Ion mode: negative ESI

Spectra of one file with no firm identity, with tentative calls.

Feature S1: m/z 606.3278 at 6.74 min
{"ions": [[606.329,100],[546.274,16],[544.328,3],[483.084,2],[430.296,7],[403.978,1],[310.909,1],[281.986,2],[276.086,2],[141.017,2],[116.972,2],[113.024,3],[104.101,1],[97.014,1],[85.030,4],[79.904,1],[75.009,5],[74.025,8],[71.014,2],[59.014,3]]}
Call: Best ion formula, uncertain: C32H48NO10-.
Assigned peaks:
59.014 C2H3O2-
71.014 C3H3O2-
74.025 C2H4NO2-
75.009 C2H3O3-
85.030 C4H5O2-
97.014 CH5O5-
113.024 C5H5O3-
276.086 C11H16O8-•
430.296 C26H40NO4-
544.328 C31H46NO7-
606.329 precursor

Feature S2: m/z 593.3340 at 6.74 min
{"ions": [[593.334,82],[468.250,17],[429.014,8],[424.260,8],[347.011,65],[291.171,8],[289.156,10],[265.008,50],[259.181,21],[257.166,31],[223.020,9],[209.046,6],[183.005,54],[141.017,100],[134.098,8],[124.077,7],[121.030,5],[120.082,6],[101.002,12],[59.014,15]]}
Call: No annotation.

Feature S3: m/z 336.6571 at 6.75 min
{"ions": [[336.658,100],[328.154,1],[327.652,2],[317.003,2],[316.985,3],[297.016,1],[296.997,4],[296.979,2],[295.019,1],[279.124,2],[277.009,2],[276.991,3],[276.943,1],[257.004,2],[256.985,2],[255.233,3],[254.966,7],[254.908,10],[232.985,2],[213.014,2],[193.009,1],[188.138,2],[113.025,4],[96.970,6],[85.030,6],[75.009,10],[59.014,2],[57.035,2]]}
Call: Unassigned.

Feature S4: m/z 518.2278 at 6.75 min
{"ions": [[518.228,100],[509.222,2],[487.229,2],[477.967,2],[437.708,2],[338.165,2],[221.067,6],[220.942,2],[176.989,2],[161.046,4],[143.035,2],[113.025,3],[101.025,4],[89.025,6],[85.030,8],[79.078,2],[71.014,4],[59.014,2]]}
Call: Ranked ion formulas (unconfirmed): C20H40NO12S- (score 0.86, explains 72%). Under C20H40NO12S-: main product ions: 338.165 C14H28NO6S-, 221.067 C8H13O7-, 176.989 CH5O10-, 161.046 C6H9O5-, 143.035 C6H7O4-, 113.025 C5H5O3-, 101.025 C4H5O3-, 89.025 C3H5O3-, 85.030 C4H5O2-, 71.014 C3H3O2-, 59.014 C2H3O2-. Precursor loses C6H12O6 to 338.165.

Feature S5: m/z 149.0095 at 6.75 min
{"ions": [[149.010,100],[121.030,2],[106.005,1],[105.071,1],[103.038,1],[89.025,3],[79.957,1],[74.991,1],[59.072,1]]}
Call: Precursor loses HNCO to 106.005.

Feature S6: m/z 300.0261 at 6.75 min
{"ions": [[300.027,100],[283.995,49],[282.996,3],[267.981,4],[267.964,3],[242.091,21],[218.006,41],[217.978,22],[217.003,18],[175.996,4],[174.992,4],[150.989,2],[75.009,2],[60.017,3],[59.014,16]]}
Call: No annotation.

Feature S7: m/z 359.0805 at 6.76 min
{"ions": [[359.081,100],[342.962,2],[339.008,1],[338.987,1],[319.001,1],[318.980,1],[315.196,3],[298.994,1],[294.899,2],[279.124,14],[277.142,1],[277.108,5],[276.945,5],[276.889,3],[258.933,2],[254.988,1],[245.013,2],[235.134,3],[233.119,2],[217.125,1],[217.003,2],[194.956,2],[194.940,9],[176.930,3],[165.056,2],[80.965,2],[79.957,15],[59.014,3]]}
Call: Best ion formula, uncertain: C15H19O8S-.
Assigned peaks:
59.014 C2H3O2-
80.965 HO3S-
165.056 C9H9O3-
217.003 C4H9O8S-
233.119 C14H17O3-
235.134 C14H19O3-
245.013 C9H9O6S-
277.108 C15H17O5-
279.124 C15H19O5-
359.081 precursor

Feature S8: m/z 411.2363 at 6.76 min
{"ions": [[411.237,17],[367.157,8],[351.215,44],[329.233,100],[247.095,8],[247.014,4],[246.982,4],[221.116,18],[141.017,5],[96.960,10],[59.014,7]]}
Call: Precursor loses C2H4O2 to 351.215.
